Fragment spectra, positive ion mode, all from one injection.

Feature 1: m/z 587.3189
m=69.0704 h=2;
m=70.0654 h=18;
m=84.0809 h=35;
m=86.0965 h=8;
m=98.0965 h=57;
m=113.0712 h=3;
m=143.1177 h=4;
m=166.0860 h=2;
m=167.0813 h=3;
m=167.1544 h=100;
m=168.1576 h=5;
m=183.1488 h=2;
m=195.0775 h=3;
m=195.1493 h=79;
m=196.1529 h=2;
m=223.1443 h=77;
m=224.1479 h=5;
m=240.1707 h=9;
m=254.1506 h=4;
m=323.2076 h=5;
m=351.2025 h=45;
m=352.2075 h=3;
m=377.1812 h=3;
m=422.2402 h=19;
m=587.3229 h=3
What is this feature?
Fragments with one fitting formula: 167.1544 C10H19N2+, 98.0965 C6H12N+, 86.0965 C5H12N+, 84.0809 C5H10N+, 70.0654 C4H8N+. Formula candidates: C29H43N6O7+ 0.19. Observed at 192 s.

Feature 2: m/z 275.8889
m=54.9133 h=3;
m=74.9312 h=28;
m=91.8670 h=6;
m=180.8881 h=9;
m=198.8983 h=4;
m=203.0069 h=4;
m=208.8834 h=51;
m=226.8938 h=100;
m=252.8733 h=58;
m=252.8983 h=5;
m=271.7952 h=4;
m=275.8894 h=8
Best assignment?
Likely inorganic or metal-containing ion. Observed at 202 s.

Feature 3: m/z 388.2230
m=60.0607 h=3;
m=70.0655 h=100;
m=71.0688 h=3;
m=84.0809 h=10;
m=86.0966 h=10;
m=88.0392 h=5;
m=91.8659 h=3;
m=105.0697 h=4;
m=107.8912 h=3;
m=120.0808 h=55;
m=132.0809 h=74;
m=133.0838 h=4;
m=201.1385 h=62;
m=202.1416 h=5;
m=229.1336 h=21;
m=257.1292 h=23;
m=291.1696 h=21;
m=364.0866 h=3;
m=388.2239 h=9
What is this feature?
Tentative composition C21H30N3O4+. Observed at 200 s.
Peaks: m/z 388.2239 C21H30N3O4+ (precursor); m/z 291.1696 C16H23N2O3+; m/z 257.1292 C15H17N2O2+; m/z 229.1336 C14H17N2O+; m/z 201.1385 C13H17N2+; m/z 132.0809 C9H10N+; m/z 120.0808 C8H10N+; m/z 105.0697 C8H9+; m/z 88.0392 C3H6NO2+; m/z 86.0966 C5H12N+; m/z 84.0809 C5H10N+; m/z 70.0655 C4H8N+

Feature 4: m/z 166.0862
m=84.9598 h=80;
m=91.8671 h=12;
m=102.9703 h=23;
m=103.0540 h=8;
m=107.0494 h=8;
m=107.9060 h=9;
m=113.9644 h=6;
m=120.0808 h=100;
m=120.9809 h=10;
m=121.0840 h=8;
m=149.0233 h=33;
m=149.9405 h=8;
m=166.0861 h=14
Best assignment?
Composition C9H12NO2+; not identified further. This scan alone may not settle the call. Much of the strong signal is not assigned to this ion. Observed at 198 s.

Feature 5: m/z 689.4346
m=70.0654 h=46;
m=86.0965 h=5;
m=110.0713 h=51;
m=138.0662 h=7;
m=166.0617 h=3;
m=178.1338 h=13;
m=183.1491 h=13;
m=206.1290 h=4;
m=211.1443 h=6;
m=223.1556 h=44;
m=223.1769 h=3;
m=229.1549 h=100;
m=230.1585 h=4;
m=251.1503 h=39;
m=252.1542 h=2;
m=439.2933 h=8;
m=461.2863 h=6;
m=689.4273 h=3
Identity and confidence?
Tentatively CC(C)CC(NC(=O)C1CCCN1C(=O)C(CC(C)C)NC(=O)C1CCCN1C(=O)C(CC(C)C)NC(=O)C(N)Cc1cnc[nH]1)C(=O)O or a related isomer (C34H56N8O7, [M+H]+). Observed at 204 s.
Structure candidates for C34H56N8O7 [M+H]+, most likely first: CC(C)CC(NC(=O)C1CCCN1C(=O)C(CC(C)C)NC(=O)C1CCCN1C(=O)C(CC(C)C)NC(=O)C(N)Cc1cnc[nH]1)C(=O)O 31%; CC(C)CC(N)C(=O)NC(Cc1cnc[nH]1)C(=O)NC(CC(C)C)C(=O)N1CCCC1C(=O)NC(CC(C)C)C(=O)N1CCCC1C(=O)O 4%; something else 65%
Peaks: m/z 689.4273 C34H57N8O7+ (precursor); m/z 461.2863 C23H37N6O4+; m/z 439.2933 C23H35N8O+; m/z 251.1503 C12H19N4O2+; m/z 229.1549 C11H21N2O3+; m/z 223.1556 C11H19N4O+; m/z 211.1443 C11H19N2O2+; m/z 183.1491 C10H19N2O+; m/z 178.1338 C10H16N3+; m/z 138.0662 C6H8N3O+; m/z 110.0713 C5H8N3+; m/z 86.0965 C5H12N+; m/z 70.0654 C4H8N+

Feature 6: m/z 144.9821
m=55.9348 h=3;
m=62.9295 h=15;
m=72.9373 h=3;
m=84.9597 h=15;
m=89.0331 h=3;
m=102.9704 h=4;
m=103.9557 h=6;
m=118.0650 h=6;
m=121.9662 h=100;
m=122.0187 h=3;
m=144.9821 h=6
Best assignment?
Likely iron adduct ion: FeC3H7NO2+. Observed at 184 s.

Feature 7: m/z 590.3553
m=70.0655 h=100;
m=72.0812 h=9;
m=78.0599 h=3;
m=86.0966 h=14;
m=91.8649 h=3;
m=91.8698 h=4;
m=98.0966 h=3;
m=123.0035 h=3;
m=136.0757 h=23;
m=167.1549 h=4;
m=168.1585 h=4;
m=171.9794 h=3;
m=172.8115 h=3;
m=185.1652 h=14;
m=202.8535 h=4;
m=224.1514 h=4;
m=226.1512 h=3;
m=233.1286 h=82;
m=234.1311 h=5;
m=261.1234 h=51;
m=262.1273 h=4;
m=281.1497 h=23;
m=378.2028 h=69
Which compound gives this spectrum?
Ion C30H48N5O7+, likely [M+H]+ of C30H47N5O7; structure open. Likely class: Polypeptides. Observed at 193 s.
Peaks: m/z 378.2028 C19H28N3O5+; m/z 281.1497 C14H21N2O4+; m/z 261.1234 C14H17N2O3+; m/z 233.1286 C13H17N2O2+; m/z 185.1652 C10H21N2O+; m/z 136.0757 C8H10NO+; m/z 86.0966 C5H12N+; m/z 72.0812 C4H10N+; m/z 70.0655 C4H8N+

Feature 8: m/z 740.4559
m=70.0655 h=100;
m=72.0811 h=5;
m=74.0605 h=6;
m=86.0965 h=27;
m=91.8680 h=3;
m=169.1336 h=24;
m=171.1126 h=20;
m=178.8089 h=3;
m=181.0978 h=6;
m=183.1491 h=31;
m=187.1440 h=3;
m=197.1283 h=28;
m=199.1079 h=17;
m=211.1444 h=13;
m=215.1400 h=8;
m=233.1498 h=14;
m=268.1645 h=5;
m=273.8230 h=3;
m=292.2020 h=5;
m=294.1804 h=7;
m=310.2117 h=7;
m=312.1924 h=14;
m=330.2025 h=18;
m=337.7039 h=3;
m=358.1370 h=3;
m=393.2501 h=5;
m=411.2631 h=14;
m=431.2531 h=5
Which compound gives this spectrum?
Tentatively CCC(C)C(NC(=O)C1CCCN1C(=O)C(N)C(C)C)C(=O)NC(C(=O)N1CCCC1C(=O)NC(C(=O)NC(CC(C)C)C(=O)O)C(C)O)C(C)O or a related isomer (C35H61N7O10, [M+H]+). Observed at 193 s.
Structure candidates for C35H61N7O10 [M+H]+, most likely first: CCC(C)C(NC(=O)C1CCCN1C(=O)C(N)C(C)C)C(=O)NC(C(=O)N1CCCC1C(=O)NC(C(=O)NC(CC(C)C)C(=O)O)C(C)O)C(C)O 38%; CC(C)CC(NC(=O)C(NC(=O)C1CCCN1C(=O)C(NC(=O)C(CC(C)C)NC(=O)C1CCCN1C(=O)C(N)C(C)C)C(C)O)C(C)O)C(=O)O (in silico) 3%; something else 59%
Peaks: m/z 393.2501 C20H33N4O4+; m/z 330.2025 C15H28N3O5+; m/z 292.2020 C16H26N3O2+; m/z 233.1498 C10H21N2O4+; m/z 215.1400 C10H19N2O3+; m/z 211.1444 C11H19N2O2+; m/z 199.1079 C9H15N2O3+; m/z 197.1283 C10H17N2O2+; m/z 183.1491 C10H19N2O+; m/z 181.0978 C9H13N2O2+; m/z 171.1126 C8H15N2O2+; m/z 169.1336 C9H17N2O+; m/z 86.0965 C5H12N+; m/z 74.0605 C3H8NO+; m/z 72.0811 C4H10N+; m/z 70.0655 C4H8N+

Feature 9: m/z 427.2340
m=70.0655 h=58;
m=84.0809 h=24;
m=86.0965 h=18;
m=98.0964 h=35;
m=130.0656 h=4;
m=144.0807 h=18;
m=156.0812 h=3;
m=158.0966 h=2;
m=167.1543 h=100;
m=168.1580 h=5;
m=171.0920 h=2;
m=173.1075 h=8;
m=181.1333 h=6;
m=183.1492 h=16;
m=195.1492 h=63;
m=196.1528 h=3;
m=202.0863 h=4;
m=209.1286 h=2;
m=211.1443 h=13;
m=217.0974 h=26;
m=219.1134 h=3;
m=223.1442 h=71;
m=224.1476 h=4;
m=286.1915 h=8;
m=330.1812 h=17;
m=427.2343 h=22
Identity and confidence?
Ion C23H31N4O4+, likely [M+H]+ of C23H30N4O4; structure open. Observed at 202 s.
Peaks: m/z 427.2343 C23H31N4O4+ (precursor); m/z 330.1812 C18H24N3O3+; m/z 286.1915 C17H24N3O+; m/z 223.1442 C12H19N2O2+; m/z 217.0974 C12H13N2O2+; m/z 211.1443 C11H19N2O2+; m/z 195.1492 C11H19N2O+; m/z 183.1492 C10H19N2O+; m/z 181.1333 C10H17N2O+; m/z 173.1075 C11H13N2+; m/z 167.1543 C10H19N2+; m/z 144.0807 C10H10N+; m/z 98.0964 C6H12N+; m/z 86.0965 C5H12N+; m/z 84.0809 C5H10N+; m/z 70.0655 C4H8N+

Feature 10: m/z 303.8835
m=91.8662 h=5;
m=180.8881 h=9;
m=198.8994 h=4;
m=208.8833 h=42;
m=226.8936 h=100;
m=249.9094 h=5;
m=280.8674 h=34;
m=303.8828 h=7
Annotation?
Likely inorganic or metal-containing ion. Observed at 208 s.

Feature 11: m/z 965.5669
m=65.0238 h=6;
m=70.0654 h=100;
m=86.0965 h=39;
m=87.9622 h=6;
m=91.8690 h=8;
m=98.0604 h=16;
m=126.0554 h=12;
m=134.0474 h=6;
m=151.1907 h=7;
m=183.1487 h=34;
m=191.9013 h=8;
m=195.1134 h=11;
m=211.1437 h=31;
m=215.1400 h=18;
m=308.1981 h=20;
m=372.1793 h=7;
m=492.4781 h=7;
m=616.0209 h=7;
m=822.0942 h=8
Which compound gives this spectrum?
Tentative composition C45H77N10O13+. Observed at 189 s.
Structure candidates for C45H76N10O13 [M+H]+, most likely first: CCC(C)C(N)C(=O)N1CCCC1C(=O)N1CCCC1C(=O)NC(CC(C)C)C(=O)NC(C(=O)NC(CCC(N)=O)C(=O)NC(C(=O)N1CCCC1C(=O)NC(C(=O)O)C(C)C)C(C)O)C(C)O 12%; something else 88%
Peaks: m/z 492.4781 C32H62NO2+; m/z 215.1400 C10H19N2O3+; m/z 211.1437 C11H19N2O2+; m/z 195.1134 C10H15N2O2+; m/z 183.1487 C10H19N2O+; m/z 126.0554 C6H8NO2+; m/z 98.0604 C5H8NO+; m/z 86.0965 C5H12N+; m/z 70.0654 C4H8N+; m/z 65.0238 CH5O3+

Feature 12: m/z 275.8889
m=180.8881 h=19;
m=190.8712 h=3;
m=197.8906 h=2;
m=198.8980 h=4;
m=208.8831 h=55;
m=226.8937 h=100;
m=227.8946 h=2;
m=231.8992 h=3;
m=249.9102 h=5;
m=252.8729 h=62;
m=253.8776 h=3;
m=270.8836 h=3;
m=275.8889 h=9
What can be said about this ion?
Likely inorganic or metal-containing ion. Observed at 171 s.

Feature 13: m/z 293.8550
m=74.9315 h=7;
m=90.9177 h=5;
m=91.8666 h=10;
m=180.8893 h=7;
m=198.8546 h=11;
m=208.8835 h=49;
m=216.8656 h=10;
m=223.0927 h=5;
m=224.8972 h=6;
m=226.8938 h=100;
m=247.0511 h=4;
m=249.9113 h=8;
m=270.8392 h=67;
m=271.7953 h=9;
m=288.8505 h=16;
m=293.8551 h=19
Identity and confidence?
Likely inorganic or metal-containing ion. Observed at 186 s.

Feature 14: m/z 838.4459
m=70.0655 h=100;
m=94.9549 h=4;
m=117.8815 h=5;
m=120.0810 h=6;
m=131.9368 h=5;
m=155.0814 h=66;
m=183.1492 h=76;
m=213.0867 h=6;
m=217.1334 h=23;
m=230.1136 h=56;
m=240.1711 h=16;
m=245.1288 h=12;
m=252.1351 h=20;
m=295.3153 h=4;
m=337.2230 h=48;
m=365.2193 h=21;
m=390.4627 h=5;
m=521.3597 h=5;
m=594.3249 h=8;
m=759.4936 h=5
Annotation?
Tentatively CCC(C)C(NC(=O)C1CCCN1C(=O)CNC(=O)C1CCCN1C(=O)C(Cc1ccccc1)NC(=O)C1CCCN1)C(=O)N1CCCC1C(=O)NC(CC(N)=O)C(=O)O or a related isomer (C41H59N9O10, [M+H]+). Observed at 188 s.
Structure candidates for C41H59N9O10 [M+H]+, most likely first: CCC(C)C(NC(=O)C1CCCN1C(=O)CNC(=O)C1CCCN1C(=O)C(Cc1ccccc1)NC(=O)C1CCCN1)C(=O)N1CCCC1C(=O)NC(CC(N)=O)C(=O)O 42%; CC(C)CC(NC(=O)C1CCCN1C(=O)CNC(=O)C1CCCN1C(=O)C(Cc1ccccc1)NC(=O)C1CCCN1)C(=O)N1CCCC1C(=O)NC(CC(N)=O)C(=O)O (in silico) 3%; something else 55%
Peaks: m/z 594.3249 C27H44N7O8+; m/z 252.1351 C12H18N3O3+; m/z 245.1288 C14H17N2O2+; m/z 240.1711 C12H22N3O2+; m/z 230.1136 C9H16N3O4+; m/z 217.1334 C13H17N2O+; m/z 213.0867 C9H13N2O4+; m/z 183.1492 C10H19N2O+; m/z 155.0814 C7H11N2O2+; m/z 120.0810 C8H10N+; m/z 70.0655 C4H8N+

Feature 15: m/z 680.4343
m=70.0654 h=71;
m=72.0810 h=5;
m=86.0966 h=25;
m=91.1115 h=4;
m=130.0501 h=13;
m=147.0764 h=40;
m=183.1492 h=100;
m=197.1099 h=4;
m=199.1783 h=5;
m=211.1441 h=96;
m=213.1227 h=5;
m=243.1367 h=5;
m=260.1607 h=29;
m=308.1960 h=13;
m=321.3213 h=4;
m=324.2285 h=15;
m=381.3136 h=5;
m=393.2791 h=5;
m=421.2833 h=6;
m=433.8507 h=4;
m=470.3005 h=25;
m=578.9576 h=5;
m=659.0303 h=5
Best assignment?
Ion C33H58N7O8+, likely [M+H]+ of C33H57N7O8; structure open. Likely class: Polypeptides. Observed at 207 s.
Peaks: m/z 393.2791 C27H37O2+; m/z 324.2285 C17H30N3O3+; m/z 308.1960 C14H24N6O2+•; m/z 260.1607 C11H22N3O4+; m/z 213.1227 C10H17N2O3+; m/z 211.1441 C11H19N2O2+; m/z 183.1492 C10H19N2O+; m/z 147.0764 C5H11N2O3+; m/z 130.0501 C5H8NO3+; m/z 86.0966 C5H12N+; m/z 72.0810 C4H10N+; m/z 70.0654 C4H8N+

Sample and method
Species named by the depositors: Bacteria
Acquired on: Q Exactive
Study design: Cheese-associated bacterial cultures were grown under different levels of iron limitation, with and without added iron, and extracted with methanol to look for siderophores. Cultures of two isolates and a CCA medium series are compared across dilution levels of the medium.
Strain: JB232
Title: Cheese culture extracts 20190516
